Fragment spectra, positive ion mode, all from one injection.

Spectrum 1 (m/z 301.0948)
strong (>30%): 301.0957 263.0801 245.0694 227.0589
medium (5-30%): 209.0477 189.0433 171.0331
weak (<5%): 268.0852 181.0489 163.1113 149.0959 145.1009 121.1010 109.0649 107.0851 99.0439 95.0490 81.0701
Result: Likely metal adduct ion. tR 190 s.

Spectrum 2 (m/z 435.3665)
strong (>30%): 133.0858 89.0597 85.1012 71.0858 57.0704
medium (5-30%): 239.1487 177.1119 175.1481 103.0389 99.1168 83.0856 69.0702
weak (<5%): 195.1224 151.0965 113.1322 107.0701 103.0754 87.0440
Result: Tentatively CCCCCCCCCCCCCCOCCOCCOCCOCCOCCO or a related isomer (C24H50O6, [M+H]+). Class: Organooxygen compounds. tR 439 s.
Ranked candidates for C24H50O6 [M+H]+: CCCCCCCCCCCCCCOCCOCCOCCOCCOCCO: 0.53 | not listed: 0.47
Fragment ions: 239.1487 = C10H23O6+ (loss of C14H28) | 175.1481 = C13H19+ | 107.0701 = C4H11O3+ | 103.0754 = C5H11O2+ | 103.0389 = C4H7O3+ | 99.1168 = C7H15+ | 85.1012 = C6H13+ | 83.0856 = C6H11+ | 71.0858 = C5H11+ | 69.0702 = C5H9+ | 57.0704 = C4H9+

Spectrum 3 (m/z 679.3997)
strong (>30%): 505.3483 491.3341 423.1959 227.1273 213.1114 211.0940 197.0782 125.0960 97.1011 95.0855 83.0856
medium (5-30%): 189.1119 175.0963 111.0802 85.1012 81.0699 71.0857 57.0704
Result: By mass alone: 125.0960 C8H13O+, 111.0802 C7H11O+, 97.1011 C7H13+, 95.0855 C7H11+, 85.1012 C6H13+, 83.0856 C6H11+, 81.0699 C6H9+, 71.0857 C5H11+. tR 525 s.

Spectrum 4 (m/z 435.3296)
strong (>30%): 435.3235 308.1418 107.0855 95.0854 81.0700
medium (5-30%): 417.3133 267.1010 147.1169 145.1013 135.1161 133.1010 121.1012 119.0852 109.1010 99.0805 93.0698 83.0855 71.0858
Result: By mass alone: 147.1169 C11H15+, 145.1013 C11H13+, 133.1010 C10H13+, 119.0852 C9H11+, 109.1010 C8H13+, 107.0855 C8H11+, 99.0805 C6H11O+, 95.0854 C7H11+, 93.0698 C7H9+, 83.0855 C6H11+, 81.0700 C6H9+, 71.0858 C5H11+. tR 357 s.

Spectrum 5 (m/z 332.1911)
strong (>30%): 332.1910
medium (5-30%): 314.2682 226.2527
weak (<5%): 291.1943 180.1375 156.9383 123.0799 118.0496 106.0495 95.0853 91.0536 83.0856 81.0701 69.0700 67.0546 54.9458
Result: Best ion formula, uncertain: C18H28NaO4+. The selected precursor is its M+1 isotope peak. tR 373 s.

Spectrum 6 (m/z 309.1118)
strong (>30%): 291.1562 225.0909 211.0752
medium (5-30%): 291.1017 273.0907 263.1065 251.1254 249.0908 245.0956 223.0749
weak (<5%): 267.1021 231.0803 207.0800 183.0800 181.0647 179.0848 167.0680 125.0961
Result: C19H17O4+; most likely C19H16O4 as [M+H]+. No structure assigned. tR 168 s.
Ranked candidates for C19H16O4 [M+H]+: O=C1C=Cc2ccc(O)c(c2)-c2cc(ccc2O)CCC(=O)C1 (in silico): 0.13 | O=C1C=CC(=O)Cc2ccc(O)c(c2)-c2cc(ccc2O)CC1 (in silico): 0.04 | not listed: 0.83
Fragment ions: 291.1017 = C19H15O3+ (loss of H2O) | 273.0907 = C19H13O2+ (loss of 2 H2O) | 267.1021 = C17H15O3+ (loss of C2H2O) | 263.1065 = C18H15O2+ (loss of CH2O2) | 249.0908 = C17H13O2+ (loss of C2H4O2) | 245.0956 = C18H13O+ (loss of CH2O2 + H2O) | 225.0909 = C15H13O2+ (loss of C4H4O2) | 223.0749 = C15H11O2+ (loss of C4H6O2) | 211.0752 = C14H11O2+ (loss of C5H6O2)

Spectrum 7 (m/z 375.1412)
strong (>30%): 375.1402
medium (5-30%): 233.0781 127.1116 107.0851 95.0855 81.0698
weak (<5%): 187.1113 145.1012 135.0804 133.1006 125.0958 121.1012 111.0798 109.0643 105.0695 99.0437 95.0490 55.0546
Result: Best ion formula, uncertain: C18H24NaO7+. tR 335 s.
Fragment ions: 375.1402 = C18H24NaO7+ precursor | 233.0781 = C11H14NaO4+ (loss of C7H10O3) | 187.1113 = C13H15O+ (loss of C5H9NaO6) | 145.1012 = C11H13+ | 135.0804 = C9H11O+ | 133.1006 = C10H13+ | 127.1116 = C8H15O+ | 125.0958 = C8H13O+ | 111.0798 = C7H11O+ | 109.0643 = C7H9O+ | 107.0851 = C8H11+ | 105.0695 = C8H9+ | 99.0437 = C5H7O2+ | 95.0855 = C7H11+ | 95.0490 = C6H7O+ | 81.0698 = C6H9+ | 55.0546 = C4H7+

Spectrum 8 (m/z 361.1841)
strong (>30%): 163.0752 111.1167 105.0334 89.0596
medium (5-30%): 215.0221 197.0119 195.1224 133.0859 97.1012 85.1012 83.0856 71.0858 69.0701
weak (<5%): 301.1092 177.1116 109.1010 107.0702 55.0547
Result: By mass alone: 133.0859 C6H13O3+, 111.1167 C8H15+, 97.1012 C7H13+, 89.0596 C4H9O2+, 85.1012 C6H13+, 83.0856 C6H11+, 71.0858 C5H11+, 69.0701 C5H9+. Possible markers: 133.0859 (polyethylene glycol unit), 89.0596 (polyethylene glycol unit). tR 394 s.

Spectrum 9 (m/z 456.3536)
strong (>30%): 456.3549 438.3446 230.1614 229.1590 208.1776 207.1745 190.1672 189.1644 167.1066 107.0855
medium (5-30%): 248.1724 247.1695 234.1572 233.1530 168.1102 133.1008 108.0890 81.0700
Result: Best ion formula, uncertain: C30H47O3+. The selected precursor is its M+1 isotope peak. tR 447 s.

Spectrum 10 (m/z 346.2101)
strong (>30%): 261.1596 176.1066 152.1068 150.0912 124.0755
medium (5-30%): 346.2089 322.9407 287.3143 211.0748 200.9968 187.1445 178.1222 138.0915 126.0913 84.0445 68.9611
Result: By mass alone: 152.1068 C9H14NO+, 150.0912 C9H12NO+, 138.0915 C8H12NO+, 126.0913 C7H12NO+, 124.0755 C7H10NO+, 84.0445 C4H6NO+. tR 150 s.

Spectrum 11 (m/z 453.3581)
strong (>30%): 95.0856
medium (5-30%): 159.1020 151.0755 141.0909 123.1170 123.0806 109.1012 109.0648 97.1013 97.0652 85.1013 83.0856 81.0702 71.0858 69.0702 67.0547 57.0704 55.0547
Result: Best ion formula, uncertain: C27H49O5+. tR 529 s.
Fragment ions: 159.1020 = C8H15O3+ | 151.0755 = C9H11O2+ | 141.0909 = C8H13O2+ | 123.1170 = C9H15+ | 123.0806 = C8H11O+ | 109.1012 = C8H13+ | 109.0648 = C7H9O+ | 97.1013 = C7H13+ | 97.0652 = C6H9O+ | 95.0856 = C7H11+ | 85.1013 = C6H13+ | 83.0856 = C6H11+ | 81.0702 = C6H9+ | 71.0858 = C5H11+ | 69.0702 = C5H9+ | 67.0547 = C5H7+ | 57.0704 = C4H9+ | 55.0547 = C4H7+

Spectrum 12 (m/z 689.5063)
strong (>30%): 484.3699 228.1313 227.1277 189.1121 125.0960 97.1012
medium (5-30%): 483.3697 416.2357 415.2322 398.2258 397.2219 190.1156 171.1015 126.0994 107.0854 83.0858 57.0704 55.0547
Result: By mass alone: 171.1015 C9H15O3+, 125.0960 C8H13O+, 107.0854 C8H11+, 97.1012 C7H13+, 83.0858 C6H11+, 55.0547 C4H7+. tR 533 s.

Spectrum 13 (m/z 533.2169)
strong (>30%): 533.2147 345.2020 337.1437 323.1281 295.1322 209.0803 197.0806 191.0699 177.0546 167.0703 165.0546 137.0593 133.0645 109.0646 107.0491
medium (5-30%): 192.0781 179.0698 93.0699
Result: Tentative formulas, best first: C31H33O8+ (95% of fragment height). Assuming C31H33O8+: fragment formulas: 337.1437 C21H21O4+, 323.1281 C20H19O4+, 295.1322 C19H19O3+, 209.0803 C11H13O4+, 197.0806 C10H13O4+, 191.0699 C11H11O3+, 179.0698 C10H11O3+, 177.0546 C10H9O3+, 167.0703 C9H11O3+, 165.0546 C9H9O3+, 137.0593 C8H9O2+, 133.0645 C9H9O+, 109.0646 C7H9O+, 107.0491 C7H7O+, 93.0699 C7H9+. tR 331 s.

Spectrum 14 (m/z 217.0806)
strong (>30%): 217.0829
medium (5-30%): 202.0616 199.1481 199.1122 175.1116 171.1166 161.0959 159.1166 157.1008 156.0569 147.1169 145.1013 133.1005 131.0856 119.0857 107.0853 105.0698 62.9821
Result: By mass alone: 157.1008 C12H13+, 131.0856 C10H11+, 105.0698 C8H9+. tR 240 s.

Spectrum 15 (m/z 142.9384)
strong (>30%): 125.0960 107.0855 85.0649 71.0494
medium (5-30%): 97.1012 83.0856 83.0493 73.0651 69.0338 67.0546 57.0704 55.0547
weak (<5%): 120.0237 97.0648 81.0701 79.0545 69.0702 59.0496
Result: No confident match or formula. tR 48 s.

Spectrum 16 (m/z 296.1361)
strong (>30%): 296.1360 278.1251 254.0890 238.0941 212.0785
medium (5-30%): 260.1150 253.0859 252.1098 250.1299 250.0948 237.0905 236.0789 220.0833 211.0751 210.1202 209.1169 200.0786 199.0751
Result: Best ion formula, uncertain: C19H19O3+. The selected precursor is its M+1 isotope peak. tR 173 s.

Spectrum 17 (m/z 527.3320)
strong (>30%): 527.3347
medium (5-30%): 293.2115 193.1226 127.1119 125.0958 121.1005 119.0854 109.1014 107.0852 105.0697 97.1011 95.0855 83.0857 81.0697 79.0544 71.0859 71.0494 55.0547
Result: Best ion formula, uncertain: C30H48NaO6+. This ion alone may not settle the call. tR 320 s.
Fragment ions: 527.3347 = C30H48NaO6+ precursor | 293.2115 = C18H29O3+ | 193.1226 = C12H17O2+ | 127.1119 = C8H15O+ | 125.0958 = C8H13O+ | 119.0854 = C9H11+ | 109.1014 = C8H13+ | 107.0852 = C8H11+ | 105.0697 = C8H9+ | 97.1011 = C7H13+ | 95.0855 = C7H11+ | 83.0857 = C6H11+ | 81.0697 = C6H9+ | 79.0544 = C6H7+ | 71.0859 = C5H11+ | 71.0494 = C4H7O+ | 55.0547 = C4H7+

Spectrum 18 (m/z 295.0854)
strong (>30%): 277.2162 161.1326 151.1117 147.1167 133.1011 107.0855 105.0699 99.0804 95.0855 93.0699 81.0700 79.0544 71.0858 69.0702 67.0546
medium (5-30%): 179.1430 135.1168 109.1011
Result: By mass alone: 151.1117 C10H15O+, 147.1167 C11H15+, 135.1168 C10H15+, 133.1011 C10H13+, 109.1011 C8H13+, 107.0855 C8H11+, 105.0699 C8H9+, 99.0804 C6H11O+, 95.0855 C7H11+, 93.0699 C7H9+, 81.0700 C6H9+, 79.0544 C6H7+, 71.0858 C5H11+, 69.0702 C5H9+, 67.0546 C5H7+. tR 396 s.

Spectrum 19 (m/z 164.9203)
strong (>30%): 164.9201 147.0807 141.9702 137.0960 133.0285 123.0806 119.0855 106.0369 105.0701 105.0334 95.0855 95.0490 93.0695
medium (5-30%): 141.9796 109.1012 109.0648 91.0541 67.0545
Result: Not annotated. tR 48 s.

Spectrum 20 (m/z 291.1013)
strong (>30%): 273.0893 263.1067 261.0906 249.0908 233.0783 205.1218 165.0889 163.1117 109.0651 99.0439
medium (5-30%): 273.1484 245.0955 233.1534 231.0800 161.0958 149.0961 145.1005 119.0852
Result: Best ion formula, uncertain: C19H15O3+. tR 171 s.

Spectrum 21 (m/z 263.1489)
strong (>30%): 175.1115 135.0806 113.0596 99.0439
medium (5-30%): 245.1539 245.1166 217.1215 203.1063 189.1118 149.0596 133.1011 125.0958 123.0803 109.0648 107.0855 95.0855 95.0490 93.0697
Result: By mass alone: 125.0958 C8H13O+, 113.0596 C6H9O2+, 99.0439 C5H7O2+, 95.0855 C7H11+. tR 189 s.

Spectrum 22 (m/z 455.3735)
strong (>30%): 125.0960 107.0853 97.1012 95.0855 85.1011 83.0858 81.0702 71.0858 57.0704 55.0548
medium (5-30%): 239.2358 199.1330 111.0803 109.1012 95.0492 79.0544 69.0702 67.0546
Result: Best ion formula, uncertain: C27H51O5+. tR 540 s.
Fragment ions: 239.2358 = C16H31O+ | 199.1330 = C11H19O3+ | 125.0960 = C8H13O+ | 111.0803 = C7H11O+ | 109.1012 = C8H13+ | 107.0853 = C8H11+ | 97.1012 = C7H13+ | 95.0855 = C7H11+ | 95.0492 = C6H7O+ | 85.1011 = C6H13+ | 83.0858 = C6H11+ | 81.0702 = C6H9+ | 79.0544 = C6H7+ | 71.0858 = C5H11+ | 69.0702 = C5H9+ | 67.0546 = C5H7+ | 57.0704 = C4H9+ | 55.0548 = C4H7+

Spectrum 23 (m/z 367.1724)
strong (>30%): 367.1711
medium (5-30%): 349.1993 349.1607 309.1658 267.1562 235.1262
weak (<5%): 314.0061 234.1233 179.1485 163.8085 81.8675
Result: Composition C17H28NaO7+; not identified further. This ion alone may not settle the call. tR 163 s.

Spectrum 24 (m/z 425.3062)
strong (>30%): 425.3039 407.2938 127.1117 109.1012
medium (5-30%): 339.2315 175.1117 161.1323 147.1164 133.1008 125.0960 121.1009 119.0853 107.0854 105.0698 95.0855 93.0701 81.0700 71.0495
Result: Best ion formula, uncertain: C28H41O3+. tR 324 s.
Fragment ions: 425.3039 = C28H41O3+ precursor | 407.2938 = C28H39O2+ (loss of H2O) | 339.2315 = C23H31O2+ (loss of C5H10O) | 175.1117 = C12H15O+ | 161.1323 = C12H17+ | 147.1164 = C11H15+ | 133.1008 = C10H13+ | 127.1117 = C8H15O+ | 125.0960 = C8H13O+ | 119.0853 = C9H11+ | 109.1012 = C8H13+ | 107.0854 = C8H11+ | 105.0698 = C8H9+ | 95.0855 = C7H11+ | 93.0701 = C7H9+ | 81.0700 = C6H9+ | 71.0495 = C4H7O+

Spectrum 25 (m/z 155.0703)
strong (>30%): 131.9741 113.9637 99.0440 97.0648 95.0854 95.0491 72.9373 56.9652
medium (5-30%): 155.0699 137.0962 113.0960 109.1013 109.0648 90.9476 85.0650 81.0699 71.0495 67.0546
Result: C8H11O3+; most likely C8H10O3 as [M+H]+. No structure assigned. tR 43 s.

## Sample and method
Source given for the study: environmental samples
Mass spectrometer: Q Exactive
Method: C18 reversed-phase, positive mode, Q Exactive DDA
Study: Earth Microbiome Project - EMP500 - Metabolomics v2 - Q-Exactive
